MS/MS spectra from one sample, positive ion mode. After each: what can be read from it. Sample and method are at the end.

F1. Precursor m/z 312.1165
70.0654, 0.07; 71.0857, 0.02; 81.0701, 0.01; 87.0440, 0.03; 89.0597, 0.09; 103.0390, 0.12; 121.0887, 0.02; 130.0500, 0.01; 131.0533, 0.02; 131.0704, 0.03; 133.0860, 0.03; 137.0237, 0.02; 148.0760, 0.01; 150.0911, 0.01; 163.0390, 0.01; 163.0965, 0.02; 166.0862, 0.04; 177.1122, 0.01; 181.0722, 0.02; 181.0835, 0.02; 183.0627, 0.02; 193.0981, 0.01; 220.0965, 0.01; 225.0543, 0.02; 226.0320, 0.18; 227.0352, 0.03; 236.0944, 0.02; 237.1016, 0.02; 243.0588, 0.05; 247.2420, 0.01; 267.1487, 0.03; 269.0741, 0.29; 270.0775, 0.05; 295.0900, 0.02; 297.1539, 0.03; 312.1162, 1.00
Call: C17H18N3OS+; most likely C17H17N3OS as [M+H]+. No structure assigned. Likely class: Benzothiazepines. This scan alone may not settle the call. Eluted at 116 s.
Peak assignments: 70.0654 C4H8N+; 71.0857 C5H11+; 81.0701 C6H9+; 131.0533 C6H11OS+; 226.0320 C13H8NOS+ (C4H10N2 lost); 237.1016 C15H13N2O+ (C2H5NS lost); 243.0588 C13H11N2OS+ (C4H7N lost); 269.0741 C15H13N2OS+ (C2H5N lost); 295.0900 C17H15N2OS+ (NH3 lost); 312.1162 C17H18N3OS+ (precursor)
Ranked candidates for C17H17N3OS [M+H]+: 0.43 6-piperazin-1-ylbenzo[b][1,4]benzothiazepin-2-ol, Oc1ccc2c(c1)Sc1ccccc1C(N1CCNCC1)=N2; 0.57 something else

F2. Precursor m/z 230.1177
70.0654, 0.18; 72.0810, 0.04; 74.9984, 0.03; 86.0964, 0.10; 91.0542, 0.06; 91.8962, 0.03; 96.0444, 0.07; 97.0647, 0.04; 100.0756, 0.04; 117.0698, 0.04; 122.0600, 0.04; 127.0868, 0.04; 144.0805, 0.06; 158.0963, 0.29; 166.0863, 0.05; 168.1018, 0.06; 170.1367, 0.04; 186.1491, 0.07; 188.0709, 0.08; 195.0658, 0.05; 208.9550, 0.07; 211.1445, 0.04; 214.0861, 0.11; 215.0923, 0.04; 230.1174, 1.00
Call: Ion formula probably C14H16NO2+. Eluted at 126 s.
Peak assignments: 70.0654 C4H8N+; 72.0810 C4H10N+; 91.0542 C7H7+; 96.0444 C5H6NO+; 97.0647 C6H9O+; 100.0756 C5H10NO+; 117.0698 C9H9+; 122.0600 C7H8NO+; 144.0805 C10H10N+ (C4H6O2 lost); 158.0963 C11H12N+ (C3H4O2 lost); 166.0863 C9H12NO2+ (C5H4 lost); 188.0709 C11H10NO2+ (C3H6 lost); 214.0861 C13H12NO2+ (CH4 lost); 230.1174 C14H16NO2+ (precursor)

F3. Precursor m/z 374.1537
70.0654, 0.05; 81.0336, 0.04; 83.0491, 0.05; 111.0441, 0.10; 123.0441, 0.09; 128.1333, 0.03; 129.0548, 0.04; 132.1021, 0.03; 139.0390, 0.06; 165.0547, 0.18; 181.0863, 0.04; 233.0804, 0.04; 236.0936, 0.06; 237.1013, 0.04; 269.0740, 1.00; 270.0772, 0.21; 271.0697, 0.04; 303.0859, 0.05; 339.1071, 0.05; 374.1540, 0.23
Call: Ion formula probably C19H24N3O3S+. Another ion of the same compound would help confirm this. Eluted at 121 s.
Peak assignments: 70.0654 C4H8N+; 81.0336 C5H5O+; 83.0491 C5H7O+; 111.0441 C6H7O2+; 123.0441 C7H7O2+; 139.0390 C7H7O3+; 165.0547 C9H9O3+; 237.1013 C15H13N2O+; 269.0740 C15H13N2OS+; 374.1540 C19H24N3O3S+ (precursor)

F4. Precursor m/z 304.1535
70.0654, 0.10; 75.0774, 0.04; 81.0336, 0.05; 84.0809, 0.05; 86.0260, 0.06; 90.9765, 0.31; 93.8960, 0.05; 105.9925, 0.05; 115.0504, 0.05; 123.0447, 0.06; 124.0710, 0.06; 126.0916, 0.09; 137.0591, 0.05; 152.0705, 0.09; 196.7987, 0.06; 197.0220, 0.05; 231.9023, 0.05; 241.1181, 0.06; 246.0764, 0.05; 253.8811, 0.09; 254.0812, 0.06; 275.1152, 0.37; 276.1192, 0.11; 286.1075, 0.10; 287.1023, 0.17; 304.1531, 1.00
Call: Ion formula probably C17H22NO4+. This scan alone may not settle the call. Eluted at 122 s.

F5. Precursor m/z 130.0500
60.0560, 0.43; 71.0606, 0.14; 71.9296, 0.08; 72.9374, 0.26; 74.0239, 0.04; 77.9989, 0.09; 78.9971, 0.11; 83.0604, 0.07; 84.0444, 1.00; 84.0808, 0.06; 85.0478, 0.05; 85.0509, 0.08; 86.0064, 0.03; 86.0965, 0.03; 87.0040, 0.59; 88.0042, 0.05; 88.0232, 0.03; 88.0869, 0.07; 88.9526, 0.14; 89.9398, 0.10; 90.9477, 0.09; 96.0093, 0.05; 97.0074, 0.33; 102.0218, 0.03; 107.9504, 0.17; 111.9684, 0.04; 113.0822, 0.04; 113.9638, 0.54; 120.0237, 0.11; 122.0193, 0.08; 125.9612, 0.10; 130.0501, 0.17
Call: The ion is C5H8NO3+. May be an in-source fragment. Some main peaks are unassigned, so the spectrum may be mixed. Eluted at 118 s.

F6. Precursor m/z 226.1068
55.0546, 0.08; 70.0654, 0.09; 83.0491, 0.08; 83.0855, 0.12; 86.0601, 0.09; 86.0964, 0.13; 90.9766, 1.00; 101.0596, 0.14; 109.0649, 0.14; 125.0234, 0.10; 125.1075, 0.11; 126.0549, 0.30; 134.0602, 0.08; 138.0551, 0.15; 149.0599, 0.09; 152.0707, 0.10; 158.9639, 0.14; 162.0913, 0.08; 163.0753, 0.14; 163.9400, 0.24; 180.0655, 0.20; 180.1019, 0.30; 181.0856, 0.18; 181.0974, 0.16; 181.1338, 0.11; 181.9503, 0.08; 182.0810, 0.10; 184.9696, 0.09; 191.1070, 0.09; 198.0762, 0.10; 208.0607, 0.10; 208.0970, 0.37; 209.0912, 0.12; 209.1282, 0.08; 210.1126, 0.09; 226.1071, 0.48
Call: C11H16NO4+; most likely C11H15NO4 as [M+H]+. No structure assigned. This scan alone may not settle the call. Eluted at 123 s.
Peak assignments: 55.0546 C4H7+; 70.0654 C4H8N+; 83.0491 C5H7O+; 83.0855 C6H11+; 86.0601 C4H8NO+; 86.0964 C5H12N+; 101.0596 C5H9O2+; 109.0649 C7H9O+; 125.0234 C6H5O3+; 126.0549 C6H8NO2+; 134.0602 C8H8NO+ (C3H8O3 lost); 138.0551 C7H8NO2+ (C4H8O2 lost); 149.0599 C9H9O2+ (C2H7NO2 lost); 152.0707 C8H10NO2+ (C3H6O2 lost); 162.0913 C10H12NO+ (CH2O2 + H2O lost); 163.0753 C10H11O2+ (CH5NO2 lost); 180.0655 C9H10NO3+ (C2H6O lost); 180.1019 C10H14NO2+ (CH2O2 lost); 181.0856 C10H13O3+ (CH3NO lost); 182.0810 C9H12NO3+ (C2H4O lost); 198.0762 C9H12NO4+ (C2H4 lost); 208.0970 C11H14NO3+ (H2O lost); 226.1071 C11H16NO4+ (precursor)

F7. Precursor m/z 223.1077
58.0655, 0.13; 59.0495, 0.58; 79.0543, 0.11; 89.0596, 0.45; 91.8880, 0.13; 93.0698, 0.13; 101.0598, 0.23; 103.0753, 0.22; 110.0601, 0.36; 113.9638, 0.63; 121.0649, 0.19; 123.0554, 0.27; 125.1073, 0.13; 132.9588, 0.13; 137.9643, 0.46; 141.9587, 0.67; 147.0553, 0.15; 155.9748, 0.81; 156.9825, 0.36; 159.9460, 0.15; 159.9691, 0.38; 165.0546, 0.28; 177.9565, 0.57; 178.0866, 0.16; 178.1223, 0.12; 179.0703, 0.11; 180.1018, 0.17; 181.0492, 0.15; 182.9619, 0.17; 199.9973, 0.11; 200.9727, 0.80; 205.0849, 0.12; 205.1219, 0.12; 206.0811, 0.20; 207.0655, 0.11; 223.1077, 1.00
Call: The ion is C11H15N2O3+. This scan alone may not settle the call. Eluted at 125 s.

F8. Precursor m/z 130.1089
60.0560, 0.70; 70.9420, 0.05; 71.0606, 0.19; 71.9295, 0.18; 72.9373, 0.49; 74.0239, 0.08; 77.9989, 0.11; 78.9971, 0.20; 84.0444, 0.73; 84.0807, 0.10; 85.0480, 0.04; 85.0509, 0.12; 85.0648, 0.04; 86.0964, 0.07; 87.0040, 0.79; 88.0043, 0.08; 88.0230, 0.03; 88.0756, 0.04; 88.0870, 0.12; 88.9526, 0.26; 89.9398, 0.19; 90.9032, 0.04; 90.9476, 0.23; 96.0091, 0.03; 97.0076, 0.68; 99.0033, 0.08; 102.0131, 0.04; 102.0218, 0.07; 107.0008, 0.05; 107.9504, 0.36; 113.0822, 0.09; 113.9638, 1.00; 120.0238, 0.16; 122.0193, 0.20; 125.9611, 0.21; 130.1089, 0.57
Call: C4H12N5+; most likely C4H11N5 as [M+H]+. No structure assigned. Some main peaks are unassigned, so the spectrum may be mixed. Eluted at 117 s.

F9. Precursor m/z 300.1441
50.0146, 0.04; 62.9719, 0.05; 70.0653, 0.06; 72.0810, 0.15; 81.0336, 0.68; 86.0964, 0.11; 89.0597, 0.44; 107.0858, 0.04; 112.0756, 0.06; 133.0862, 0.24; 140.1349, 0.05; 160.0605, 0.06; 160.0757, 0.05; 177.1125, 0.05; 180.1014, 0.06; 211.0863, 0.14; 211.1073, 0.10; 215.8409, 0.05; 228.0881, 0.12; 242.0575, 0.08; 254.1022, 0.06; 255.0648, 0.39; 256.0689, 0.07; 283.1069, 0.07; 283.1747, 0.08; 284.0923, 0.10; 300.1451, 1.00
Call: Ion formula probably C14H22NO6+. This spectrum alone may not be enough to confirm it. Eluted at 127 s.
Peak assignments: 70.0653 C4H8N+; 72.0810 C4H10N+; 81.0336 C5H5O+; 86.0964 C5H12N+; 89.0597 C4H9O2+; 107.0858 C8H11+; 112.0756 C6H10NO+; 133.0862 C6H13O3+; 160.0605 C6H10NO4+; 160.0757 C10H10NO+; 177.1125 C8H17O4+; 180.1014 C10H14NO2+; 254.1022 C12H16NO5+ (C2H6O lost); 300.1451 C14H22NO6+ (precursor)

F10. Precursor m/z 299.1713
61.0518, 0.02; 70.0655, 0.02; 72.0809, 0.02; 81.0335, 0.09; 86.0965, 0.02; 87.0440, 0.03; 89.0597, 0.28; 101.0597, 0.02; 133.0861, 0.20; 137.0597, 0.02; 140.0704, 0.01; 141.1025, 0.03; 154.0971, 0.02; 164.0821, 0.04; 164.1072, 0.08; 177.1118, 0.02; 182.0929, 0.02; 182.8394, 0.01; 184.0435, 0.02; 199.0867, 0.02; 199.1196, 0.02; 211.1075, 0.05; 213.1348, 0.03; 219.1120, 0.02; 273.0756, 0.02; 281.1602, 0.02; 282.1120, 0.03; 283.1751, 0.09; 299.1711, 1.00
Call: By mass alone: 164.1072 C10H14NO+, 154.0971 C7H12N3O+, 141.1025 C7H13N2O+, 140.0704 C7H10NO2+, 133.0861 C6H13O3+, 101.0597 C5H9O2+, 89.0597 C4H9O2+, 87.0440 C4H7O2+, 86.0965 C5H12N+, 81.0335 C5H5O+, 72.0809 C4H10N+, 70.0655 C4H8N+. Often a marker: 133.0861 (polyethylene glycol unit), 89.0597 (polyethylene glycol unit); isomers are possible. Formula: undetermined. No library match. Eluted at 119 s.

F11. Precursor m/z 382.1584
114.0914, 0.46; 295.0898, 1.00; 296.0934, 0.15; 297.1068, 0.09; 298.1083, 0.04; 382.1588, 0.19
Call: Ion formula probably C15H25N3NaO7+. Another ion of the same compound would help confirm this. Eluted at 125 s.
Peak assignments: 114.0914 C6H12NO+; 295.0898 C11H16N2NaO6+ (C4H9NO lost); 297.1068 C11H18N2NaO6+ (C4H7NO lost); 382.1588 C15H25N3NaO7+ (precursor)

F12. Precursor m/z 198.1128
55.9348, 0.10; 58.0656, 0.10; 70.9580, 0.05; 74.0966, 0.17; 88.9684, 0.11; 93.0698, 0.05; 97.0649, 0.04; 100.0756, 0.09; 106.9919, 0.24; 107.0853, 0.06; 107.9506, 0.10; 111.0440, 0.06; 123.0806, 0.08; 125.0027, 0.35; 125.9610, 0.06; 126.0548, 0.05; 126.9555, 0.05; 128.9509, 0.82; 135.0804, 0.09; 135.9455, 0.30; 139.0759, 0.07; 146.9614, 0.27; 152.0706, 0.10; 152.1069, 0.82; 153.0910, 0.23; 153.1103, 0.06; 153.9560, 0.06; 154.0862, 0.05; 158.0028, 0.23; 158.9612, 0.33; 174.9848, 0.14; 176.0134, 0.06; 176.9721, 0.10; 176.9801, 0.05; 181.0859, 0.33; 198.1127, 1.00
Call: C10H16NO3+; most likely C10H15NO3 as [M+H]+. No structure assigned. Some main peaks are unassigned, so the spectrum may be mixed. Eluted at 122 s.

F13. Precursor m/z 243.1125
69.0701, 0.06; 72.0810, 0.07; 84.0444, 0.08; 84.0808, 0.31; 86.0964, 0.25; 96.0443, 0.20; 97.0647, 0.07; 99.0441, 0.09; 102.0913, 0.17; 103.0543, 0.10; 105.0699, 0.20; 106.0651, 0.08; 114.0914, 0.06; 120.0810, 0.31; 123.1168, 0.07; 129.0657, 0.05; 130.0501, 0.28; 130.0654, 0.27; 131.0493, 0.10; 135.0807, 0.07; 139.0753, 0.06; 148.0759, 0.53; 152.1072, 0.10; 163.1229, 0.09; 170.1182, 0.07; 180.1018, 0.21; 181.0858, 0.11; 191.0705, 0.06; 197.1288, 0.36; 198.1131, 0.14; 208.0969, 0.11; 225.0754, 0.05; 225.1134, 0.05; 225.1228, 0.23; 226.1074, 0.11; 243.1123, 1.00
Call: Ion formula probably C14H15N2O2+. Eluted at 117 s.
Peak assignments: 69.0701 C5H9+; 72.0810 C4H10N+; 84.0444 C4H6NO+; 84.0808 C5H10N+; 96.0443 C5H6NO+; 97.0647 C6H9O+; 99.0441 C5H7O2+; 103.0543 C8H7+; 105.0699 C8H9+; 106.0651 C7H8N+; 120.0810 C8H10N+; 129.0657 C5H9N2O2+; 130.0654 C9H8N+; 131.0493 C9H7O+; 135.0807 C9H11O+; 139.0753 C8H11O2+; 148.0759 C9H10NO+ (C5H5NO lost); 243.1123 C14H15N2O2+ (precursor)

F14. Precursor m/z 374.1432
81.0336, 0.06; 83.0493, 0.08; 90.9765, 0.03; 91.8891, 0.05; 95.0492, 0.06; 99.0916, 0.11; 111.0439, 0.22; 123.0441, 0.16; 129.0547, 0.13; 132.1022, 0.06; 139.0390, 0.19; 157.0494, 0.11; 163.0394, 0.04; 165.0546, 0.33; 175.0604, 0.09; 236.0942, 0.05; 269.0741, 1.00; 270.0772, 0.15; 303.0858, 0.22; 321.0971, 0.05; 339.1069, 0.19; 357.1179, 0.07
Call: Ion formula probably C16H24NO9+. This scan alone may not settle the call. Eluted at 125 s.
Peak assignments: 81.0336 C5H5O+; 83.0493 C5H7O+; 95.0492 C6H7O+; 111.0439 C6H7O2+; 123.0441 C7H7O2+; 129.0547 C6H9O3+; 139.0390 C7H7O3+; 157.0494 C7H9O4+; 165.0546 C9H9O3+; 175.0604 C7H11O5+; 303.0858 C16H15O6+ (H9NO3 lost); 321.0971 C16H17O7+ (2 H2O + NH3 lost); 339.1069 C16H19O8+ (H2O + NH3 lost); 357.1179 C16H21O9+ (NH3 lost)

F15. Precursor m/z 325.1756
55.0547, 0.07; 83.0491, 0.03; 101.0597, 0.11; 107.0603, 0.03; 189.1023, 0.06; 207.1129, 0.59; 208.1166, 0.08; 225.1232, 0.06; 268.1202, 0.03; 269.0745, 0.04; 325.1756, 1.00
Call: Ion formula probably C16H25N2O5+. Another ion of the same compound would help confirm this. Eluted at 121 s.
Peak assignments: 55.0547 C4H7+; 83.0491 C5H7O+; 101.0597 C5H9O2+; 107.0603 C6H7N2+; 189.1023 C11H13N2O+; 207.1129 C11H15N2O2+; 225.1232 C11H17N2O3+; 325.1756 C16H25N2O5+ (precursor)

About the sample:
Organism or sample type: Homo sapiens
Acquired on: Q Exactive
Study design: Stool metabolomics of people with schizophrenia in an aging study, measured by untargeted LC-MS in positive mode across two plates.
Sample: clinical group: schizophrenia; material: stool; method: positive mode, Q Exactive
Dataset: Schizophrenia and aging study
